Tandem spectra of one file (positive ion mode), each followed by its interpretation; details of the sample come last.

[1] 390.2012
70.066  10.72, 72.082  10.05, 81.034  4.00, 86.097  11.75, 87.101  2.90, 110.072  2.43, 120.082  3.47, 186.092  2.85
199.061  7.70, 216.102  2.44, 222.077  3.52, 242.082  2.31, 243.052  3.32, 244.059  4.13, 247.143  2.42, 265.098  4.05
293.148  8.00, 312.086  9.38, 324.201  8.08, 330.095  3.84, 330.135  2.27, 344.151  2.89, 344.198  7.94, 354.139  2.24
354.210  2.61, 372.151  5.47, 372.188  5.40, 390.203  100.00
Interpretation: Precursor loses CH2O2 to 344.198. Fragments with one fitting formula: 120.082 C8H10N+, 110.072 C5H8N3+, 86.097 C5H12N+, 81.034 C5H5O+, 72.082 C4H10N+, 70.066 C4H8N+. Possible markers: 120.082 (phenylalanine immonium), 110.072 (histidine immonium), 86.097 (leucine or isoleucine immonium). Candidate ion formulas, none certain: C20H28N3O5+ (score 0.39, explains 52%). tR 8.5 min.

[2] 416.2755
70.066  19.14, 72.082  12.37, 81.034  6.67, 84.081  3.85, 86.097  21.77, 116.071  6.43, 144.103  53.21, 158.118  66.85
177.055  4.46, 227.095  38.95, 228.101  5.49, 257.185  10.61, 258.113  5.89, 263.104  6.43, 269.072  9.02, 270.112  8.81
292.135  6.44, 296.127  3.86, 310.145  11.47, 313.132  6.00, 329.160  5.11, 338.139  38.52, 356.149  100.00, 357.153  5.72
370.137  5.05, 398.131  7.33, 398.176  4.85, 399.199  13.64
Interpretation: Fragments with one fitting formula: 158.118 C8H16NO2+, 144.103 C7H14NO2+, 116.071 C5H10NO2+, 86.097 C5H12N+, 81.034 C5H5O+, 70.066 C4H8N+. Possible markers: 86.097 (leucine or isoleucine immonium), 70.066 (proline immonium). tR 8.5 min.

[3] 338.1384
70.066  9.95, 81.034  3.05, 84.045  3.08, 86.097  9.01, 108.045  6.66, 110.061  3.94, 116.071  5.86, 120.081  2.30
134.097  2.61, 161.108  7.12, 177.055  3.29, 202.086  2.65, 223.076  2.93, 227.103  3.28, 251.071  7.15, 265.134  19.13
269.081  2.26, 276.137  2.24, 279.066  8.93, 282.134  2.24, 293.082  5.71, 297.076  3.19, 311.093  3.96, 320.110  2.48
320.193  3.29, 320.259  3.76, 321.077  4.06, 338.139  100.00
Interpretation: Precursor loses C2H7N to 293.082, C3H9N to 279.066. Fragments with one fitting formula: 161.108 C10H13N2+, 134.097 C9H12N+, 120.081 C8H10N+, 116.071 C5H10NO2+, 110.061 C6H8NO+, 108.045 C6H6NO+, 86.097 C5H12N+, 84.045 C4H6NO+, 81.034 C5H5O+, 70.066 C4H8N+. Possible markers: 86.097 (leucine or isoleucine immonium), 84.045 (glutamate or glutamine fragment), 70.066 (proline immonium). tR 8.5 min.

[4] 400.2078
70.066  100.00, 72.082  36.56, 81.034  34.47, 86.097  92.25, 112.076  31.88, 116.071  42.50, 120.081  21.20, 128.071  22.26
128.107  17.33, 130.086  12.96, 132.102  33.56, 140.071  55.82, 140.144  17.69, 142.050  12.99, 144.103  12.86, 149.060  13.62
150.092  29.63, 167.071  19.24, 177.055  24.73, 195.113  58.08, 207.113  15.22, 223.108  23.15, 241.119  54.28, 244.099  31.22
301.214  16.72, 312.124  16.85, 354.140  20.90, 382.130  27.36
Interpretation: Fragments with one fitting formula: 150.092 C9H12NO+, 144.103 C7H14NO2+, 142.050 C6H8NO3+, 140.144 C9H18N+, 140.071 C7H10NO2+, 132.102 C6H14NO2+, 128.071 C6H10NO2+, 120.081 C8H10N+, 116.071 C5H10NO2+, 112.076 C6H10NO+, 86.097 C5H12N+, 81.034 C5H5O+, 72.082 C4H10N+, 70.066 C4H8N+. Possible markers: 120.081 (phenylalanine immonium), 86.097 (leucine or isoleucine immonium), 70.066 (proline immonium). Candidate ion formulas, none certain: C18H30N3O7+ (score 0.40, explains 87%). tR 8.5 min.

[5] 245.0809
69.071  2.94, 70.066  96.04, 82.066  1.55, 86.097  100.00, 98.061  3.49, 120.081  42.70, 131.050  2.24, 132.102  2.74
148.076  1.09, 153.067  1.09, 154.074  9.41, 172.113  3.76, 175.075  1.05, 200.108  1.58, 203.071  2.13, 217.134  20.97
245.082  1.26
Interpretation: Fragments with one fitting formula: 86.097 C5H12N+, 70.066 C4H8N+. Possible markers: 86.097 (leucine or isoleucine immonium), 70.066 (proline immonium). tR 8.5 min.

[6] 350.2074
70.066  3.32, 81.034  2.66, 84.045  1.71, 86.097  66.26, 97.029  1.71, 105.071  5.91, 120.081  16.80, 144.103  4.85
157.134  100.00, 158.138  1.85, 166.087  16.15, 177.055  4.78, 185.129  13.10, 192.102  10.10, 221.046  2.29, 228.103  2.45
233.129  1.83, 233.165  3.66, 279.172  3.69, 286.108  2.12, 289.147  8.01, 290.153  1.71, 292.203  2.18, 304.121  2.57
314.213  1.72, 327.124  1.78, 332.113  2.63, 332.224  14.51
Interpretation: [M+H]+ of C18H27N3O4; a weak lead is Ala-Ile-Phe, CCC(C)C(NC(=O)C(C)N)C(=O)NC(Cc1ccccc1)C(=O)O or something close to it. Estimated probability 0.50. tR 8.5 min.
Peaks: 192.102 C11H14NO2+ (loss of C7H14N2O2); 185.129 C9H17N2O2+ (loss of C9H11NO2); 177.055 C10H9O3+ (loss of C8H19N3O); 166.087 C9H12NO2+ (loss of C9H16N2O2); 157.134 C8H17N2O+ (loss of C10H11NO3); 144.103 C7H14NO2+; 120.081 C8H10N+; 105.071 C8H9+; 86.097 C5H12N+

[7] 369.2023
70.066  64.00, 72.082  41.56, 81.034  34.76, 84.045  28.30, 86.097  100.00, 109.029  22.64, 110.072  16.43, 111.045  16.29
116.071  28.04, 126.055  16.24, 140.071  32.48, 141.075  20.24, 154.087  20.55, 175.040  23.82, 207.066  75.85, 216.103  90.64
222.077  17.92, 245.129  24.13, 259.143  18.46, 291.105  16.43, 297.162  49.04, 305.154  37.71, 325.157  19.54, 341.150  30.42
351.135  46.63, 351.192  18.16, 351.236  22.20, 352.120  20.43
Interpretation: Ion formula probably C18H29N2O6+. This ion alone may not settle the call. Estimated probability 0.74. tR 8.5 min.
Peaks: 297.162 C18H21N2O2+ (loss of H8O4); 222.077 C11H12NO4+ (loss of C7H17NO2); 207.066 C11H11O4+ (loss of C7H18N2O2); 175.040 C10H7O3+ (loss of C8H22N2O3); 154.087 C8H12NO2+; 140.071 C7H10NO2+; 126.055 C6H8NO2+; 116.071 C5H10NO2+; 111.045 C6H7O2+; 109.029 C6H5O2+; 86.097 C5H12N+; 84.045 C4H6NO+; 81.034 C5H5O+; 72.082 C4H10N+; 70.066 C4H8N+

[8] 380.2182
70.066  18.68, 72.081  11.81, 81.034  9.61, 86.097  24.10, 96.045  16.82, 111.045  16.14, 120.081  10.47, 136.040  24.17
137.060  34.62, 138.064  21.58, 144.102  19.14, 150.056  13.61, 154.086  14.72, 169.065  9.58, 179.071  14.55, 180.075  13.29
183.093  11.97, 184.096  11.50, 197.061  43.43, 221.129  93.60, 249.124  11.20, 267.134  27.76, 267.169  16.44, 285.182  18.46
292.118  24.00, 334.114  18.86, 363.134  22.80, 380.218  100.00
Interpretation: Fragments with one fitting formula: 144.102 C7H14NO2+, 120.081 C8H10N+, 111.045 C6H7O2+, 96.045 C5H6NO+, 86.097 C5H12N+, 81.034 C5H5O+, 72.081 C4H10N+, 70.066 C4H8N+. Possible markers: 86.097 (leucine or isoleucine immonium), 70.066 (proline immonium). Candidate ion formulas, none certain: C19H30N3O5+ (score 0.29, explains 77%). tR 8.5 min.

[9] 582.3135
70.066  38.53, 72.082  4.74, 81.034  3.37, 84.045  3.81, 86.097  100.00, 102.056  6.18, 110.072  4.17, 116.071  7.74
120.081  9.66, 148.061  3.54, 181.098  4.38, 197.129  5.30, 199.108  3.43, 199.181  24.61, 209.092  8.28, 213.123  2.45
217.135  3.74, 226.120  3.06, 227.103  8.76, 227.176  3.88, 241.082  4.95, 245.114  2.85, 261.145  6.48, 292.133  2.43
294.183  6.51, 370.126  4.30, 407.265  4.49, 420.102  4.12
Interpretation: C27H44N5O9+; most likely C27H43N5O9 as [M+H]+. No structure assigned. Estimated probability 0.85. tR 8.5 min.
Peaks: 407.265 C20H39O8+ (loss of C7H5N5O); 370.126 C15H20N3O8+; 294.183 C15H24N3O3+; 261.145 C11H21N2O5+; 241.082 C10H13N2O5+; 227.103 C10H15N2O4+; 209.092 C10H13N2O3+; 199.181 C11H23N2O+; 197.129 C10H17N2O2+; 181.098 C9H13N2O2+; 120.081 C8H10N+; 116.071 C5H10NO2+; 110.072 C5H8N3+; 102.056 C4H8NO2+; 86.097 C5H12N+; 72.082 C4H10N+; 70.066 C4H8N+

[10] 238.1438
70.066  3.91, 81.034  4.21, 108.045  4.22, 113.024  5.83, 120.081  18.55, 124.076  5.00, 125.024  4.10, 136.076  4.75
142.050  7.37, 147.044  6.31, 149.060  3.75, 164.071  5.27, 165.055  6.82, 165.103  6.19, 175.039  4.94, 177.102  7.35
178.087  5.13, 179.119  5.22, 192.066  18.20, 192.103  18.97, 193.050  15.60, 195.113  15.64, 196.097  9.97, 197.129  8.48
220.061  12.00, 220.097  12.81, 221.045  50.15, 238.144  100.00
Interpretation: Composition C13H20NO3+; not identified further. This scan alone may not settle the call. tR 8.5 min.

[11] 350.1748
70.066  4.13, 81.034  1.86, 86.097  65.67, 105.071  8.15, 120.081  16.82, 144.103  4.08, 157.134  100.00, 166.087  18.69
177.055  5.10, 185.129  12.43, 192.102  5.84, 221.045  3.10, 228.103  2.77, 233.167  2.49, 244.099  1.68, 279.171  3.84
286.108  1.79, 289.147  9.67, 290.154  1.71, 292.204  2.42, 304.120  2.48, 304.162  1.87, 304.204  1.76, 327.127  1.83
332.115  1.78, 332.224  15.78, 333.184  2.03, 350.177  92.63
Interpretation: Fragments with one fitting formula: 157.134 C8H17N2O+, 120.081 C8H10N+, 105.071 C8H9+, 86.097 C5H12N+. Possible markers: 120.081 (phenylalanine immonium), 86.097 (leucine or isoleucine immonium). tR 8.5 min.

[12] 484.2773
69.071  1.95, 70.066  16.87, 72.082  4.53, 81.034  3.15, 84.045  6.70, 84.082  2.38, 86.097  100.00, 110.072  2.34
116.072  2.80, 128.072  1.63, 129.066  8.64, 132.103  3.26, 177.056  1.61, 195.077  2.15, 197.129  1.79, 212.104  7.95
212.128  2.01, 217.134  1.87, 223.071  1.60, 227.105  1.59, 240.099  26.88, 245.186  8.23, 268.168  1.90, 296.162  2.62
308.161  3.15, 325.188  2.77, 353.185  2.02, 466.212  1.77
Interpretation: C22H38N5O7+; most likely C22H37N5O7 as [M+H]+. No structure assigned. Estimated probability 0.85. tR 8.5 min.
Peaks: 245.186 C12H25N2O3+; 240.099 C10H14N3O4+; 212.104 C9H14N3O3+; 129.066 C5H9N2O2+; 86.097 C5H12N+; 84.045 C4H6NO+; 72.082 C4H10N+; 70.066 C4H8N+
Chance of each structure for C22H37N5O7 [M+H]+: CCC(C)C(NC(=O)C(NC(=O)C(CCC(N)=O)NC(=O)C1CCC(=O)N1)C(C)CC)C(=O)O (in silico), p=0.06; CCC(C)C(NC(=O)C(CCC(N)=O)NC(=O)C1CCC(=O)N1)C(=O)NC(CC(C)C)C(=O)O (in silico), p=0.04; something else, p=0.90

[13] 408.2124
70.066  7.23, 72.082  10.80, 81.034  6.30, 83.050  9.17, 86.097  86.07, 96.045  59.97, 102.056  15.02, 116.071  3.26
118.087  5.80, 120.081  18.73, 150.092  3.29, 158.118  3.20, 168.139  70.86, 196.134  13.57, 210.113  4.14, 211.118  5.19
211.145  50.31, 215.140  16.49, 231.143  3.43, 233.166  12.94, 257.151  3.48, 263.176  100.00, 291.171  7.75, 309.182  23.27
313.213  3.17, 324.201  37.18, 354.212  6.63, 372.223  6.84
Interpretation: Ion formula probably C20H30N3O6+. Estimated probability 0.57. tR 8.5 min.
Peaks: 309.182 C16H25N2O4+ (loss of C4H5NO2); 291.171 C16H23N2O3+ (loss of C4H7NO3); 263.176 C15H23N2O2+ (loss of C5H7NO4); 233.166 C14H21N2O+ (loss of C6H9NO5); 215.140 C10H19N2O3+ (loss of C10H11NO3); 211.145 C11H19N2O2+ (loss of C9H11NO4); 211.118 C8H19O6+ (loss of C12H11N3); 210.113 C11H16NO3+ (loss of C9H14N2O3); 196.134 C11H18NO2+; 168.139 C10H18NO+; 120.081 C8H10N+; 118.087 C5H12NO2+; 102.056 C4H8NO2+; 96.045 C5H6NO+; 86.097 C5H12N+; 83.050 C5H7O+; 81.034 C5H5O+; 72.082 C4H10N+; 70.066 C4H8N+

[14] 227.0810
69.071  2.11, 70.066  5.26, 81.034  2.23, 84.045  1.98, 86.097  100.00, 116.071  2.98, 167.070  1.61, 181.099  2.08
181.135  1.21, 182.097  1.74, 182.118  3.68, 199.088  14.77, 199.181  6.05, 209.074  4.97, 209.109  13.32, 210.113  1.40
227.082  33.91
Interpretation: Ion formula probably C13H11N2O2+. This scan alone may not settle the call. Some main peaks are unassigned, so the spectrum may be mixed. tR 8.5 min.

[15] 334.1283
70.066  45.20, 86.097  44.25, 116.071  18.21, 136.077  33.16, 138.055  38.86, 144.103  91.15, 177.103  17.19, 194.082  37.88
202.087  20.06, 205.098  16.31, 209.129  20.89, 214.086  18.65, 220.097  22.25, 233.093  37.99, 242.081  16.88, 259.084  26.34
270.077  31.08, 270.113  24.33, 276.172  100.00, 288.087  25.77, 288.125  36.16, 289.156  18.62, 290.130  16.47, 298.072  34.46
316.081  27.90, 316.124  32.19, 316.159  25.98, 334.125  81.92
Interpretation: Ion formula probably C17H20NO6+. Estimated probability 0.90. tR 8.5 min.
Peaks: 288.125 C16H18NO4+ (loss of CH2O2); 288.087 C15H14NO5+ (loss of C2H6O); 270.113 C16H16NO3+ (loss of CH2O2 + H2O); 270.077 C15H12NO4+ (loss of C2H8O2); 220.097 C12H14NO3+ (loss of C5H6O3); 202.087 C12H12NO2+ (loss of C5H8O4); 194.082 C10H12NO3+ (loss of C7H8O3); 144.103 C7H14NO2+ (loss of C10H6O4); 138.055 C7H8NO2+ (loss of C10H12O4); 136.077 C8H10NO+ (loss of C9H10O5); 116.071 C5H10NO2+; 86.097 C5H12N+; 70.066 C4H8N+

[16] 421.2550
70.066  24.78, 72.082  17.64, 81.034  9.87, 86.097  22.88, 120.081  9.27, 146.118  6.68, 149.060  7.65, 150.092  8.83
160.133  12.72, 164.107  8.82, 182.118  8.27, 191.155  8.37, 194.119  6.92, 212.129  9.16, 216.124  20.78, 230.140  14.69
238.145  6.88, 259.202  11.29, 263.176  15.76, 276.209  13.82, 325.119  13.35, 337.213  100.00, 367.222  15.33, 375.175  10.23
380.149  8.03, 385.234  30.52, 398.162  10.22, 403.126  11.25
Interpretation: C19H37N2O8+; most likely C19H36N2O8 as [M+H]+. No structure assigned. Estimated probability 0.75. tR 8.5 min.
Peaks: 385.234 C19H33N2O6+ (loss of 2 H2O); 337.213 C18H29N2O4+ (loss of CH8O4); 276.209 C18H28O2+•; 259.202 C13H27N2O3+ (loss of C6H10O5); 230.140 C11H20NO4+ (loss of C8H17NO4); 216.124 C10H18NO4+; 212.129 C11H18NO3+; 194.119 C11H16NO2+; 191.155 C12H19N2+; 182.118 C10H16NO2+; 164.107 C10H14NO+; 150.092 C9H12NO+; 149.060 C9H9O2+; 146.118 C7H16NO2+; 120.081 C8H10N+; 86.097 C5H12N+; 81.034 C5H5O+; 72.082 C4H10N+; 70.066 C4H8N+

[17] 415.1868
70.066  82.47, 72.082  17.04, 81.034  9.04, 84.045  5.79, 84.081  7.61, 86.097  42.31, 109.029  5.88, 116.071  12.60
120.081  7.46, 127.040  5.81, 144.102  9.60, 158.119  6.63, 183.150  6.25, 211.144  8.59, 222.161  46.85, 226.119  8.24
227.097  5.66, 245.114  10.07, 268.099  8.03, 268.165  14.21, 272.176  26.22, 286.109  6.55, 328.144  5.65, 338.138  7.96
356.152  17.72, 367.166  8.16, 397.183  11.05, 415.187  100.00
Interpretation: Ion formula probably C22H27N2O6+. This ion alone may not settle the call. Estimated probability 0.68. tR 8.5 min.
Peaks: 415.187 C22H27N2O6+ precursor; 367.166 C21H23N2O4+ (loss of CH4O2); 356.152 C20H22NO5+ (loss of C2H5NO); 286.109 C16H16NO4+ (loss of C6H11NO2); 268.099 C16H14NO3+ (loss of C6H13NO3); 245.114 C10H17N2O5+ (loss of C12H10O); 211.144 C11H19N2O2+; 183.150 C10H19N2O+; 158.119 C8H16NO2+; 144.102 C7H14NO2+; 127.040 C6H7O3+; 120.081 C8H10N+; 116.071 C5H10NO2+; 109.029 C6H5O2+; 86.097 C5H12N+; 84.081 C5H10N+; 84.045 C4H6NO+; 81.034 C5H5O+; 72.082 C4H10N+; 70.066 C4H8N+

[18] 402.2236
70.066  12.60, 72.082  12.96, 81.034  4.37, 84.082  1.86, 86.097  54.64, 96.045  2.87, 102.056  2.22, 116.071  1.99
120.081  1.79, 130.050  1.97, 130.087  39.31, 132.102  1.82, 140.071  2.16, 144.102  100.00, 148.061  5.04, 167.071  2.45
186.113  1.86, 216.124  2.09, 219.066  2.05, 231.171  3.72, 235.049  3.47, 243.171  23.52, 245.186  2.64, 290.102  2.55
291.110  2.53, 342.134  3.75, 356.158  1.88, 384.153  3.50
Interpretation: C18H32N3O7+; most likely C18H31N3O7 as [M+H]+. No structure assigned. Estimated probability 0.78. tR 8.5 min.
Peaks: 243.171 C12H23N2O3+ (loss of C6H9NO4); 148.061 C5H10NO4+; 144.102 C7H14NO2+; 130.087 C6H12NO2+; 86.097 C5H12N+; 81.034 C5H5O+; 72.082 C4H10N+; 70.066 C4H8N+

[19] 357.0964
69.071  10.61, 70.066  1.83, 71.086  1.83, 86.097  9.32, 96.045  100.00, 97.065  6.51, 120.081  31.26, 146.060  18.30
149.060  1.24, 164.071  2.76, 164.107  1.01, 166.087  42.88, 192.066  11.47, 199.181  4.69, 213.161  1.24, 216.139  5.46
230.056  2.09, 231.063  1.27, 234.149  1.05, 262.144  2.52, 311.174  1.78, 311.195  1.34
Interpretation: Fragments with one fitting formula: 120.081 C8H10N+, 97.065 C6H9O+, 96.045 C5H6NO+, 86.097 C5H12N+, 69.071 C5H9+. Possible markers: 120.081 (phenylalanine immonium). tR 8.5 min.

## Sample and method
Source given for the study: cereal vinegar sediment (food)
MS platform: Q Exactive HF-X
Extract: 80% methanol
Method: positive mode, HSS T3, Q Exactive HF-X
Material: cereal vinegar sediment
Project: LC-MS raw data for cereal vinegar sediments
Tags: cereal vinegar sediment, LC-MS
